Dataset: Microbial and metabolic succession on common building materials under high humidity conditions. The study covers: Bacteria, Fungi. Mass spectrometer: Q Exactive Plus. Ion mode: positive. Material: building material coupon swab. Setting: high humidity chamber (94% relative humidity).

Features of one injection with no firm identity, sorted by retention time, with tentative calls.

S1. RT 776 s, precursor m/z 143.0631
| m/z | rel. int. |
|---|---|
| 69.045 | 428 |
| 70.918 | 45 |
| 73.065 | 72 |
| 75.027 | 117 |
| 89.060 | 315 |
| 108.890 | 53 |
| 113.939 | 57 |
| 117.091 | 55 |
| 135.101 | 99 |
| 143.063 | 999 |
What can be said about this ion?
Fragment formulas: 75.027 C3H7S+, 69.045 C3H5N2+. Tentative composition C6H11N2S+.

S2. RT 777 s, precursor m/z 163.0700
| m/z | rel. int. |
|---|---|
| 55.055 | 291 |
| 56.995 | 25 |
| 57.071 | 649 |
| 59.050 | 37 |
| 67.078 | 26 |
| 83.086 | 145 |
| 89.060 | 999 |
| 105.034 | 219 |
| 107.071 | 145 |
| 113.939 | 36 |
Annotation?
Small ions: 107.071 C4H11O3+, 89.060 C4H9O2+. Commonly read as 89.060 (polyethylene glycol unit), though other structures fit. Candidate ion formulas, none certain: C5H11N2O4+ (score 0.47, explains 68%).

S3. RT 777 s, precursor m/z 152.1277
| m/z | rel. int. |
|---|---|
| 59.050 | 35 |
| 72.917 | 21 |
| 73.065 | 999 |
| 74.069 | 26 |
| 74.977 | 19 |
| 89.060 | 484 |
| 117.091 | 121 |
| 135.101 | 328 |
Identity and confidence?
Losses from the precursor: NH3 to 135.101, H2O + NH3 to 117.091. Fragment formulas: 135.101 C6H15O3+, 117.091 C6H13O2+, 89.060 C4H9O2+, 73.065 C4H9O+. Likely 2-(2-Ethoxyethoxy)ethanol, CCOCCOCCO (C6H14O3, [M+NH4]+). Confidence 0.81.
Candidates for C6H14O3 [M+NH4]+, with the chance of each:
  0.81 2-(2-Ethoxyethoxy)ethanol, CCOCCOCCO
  0.19 none of these
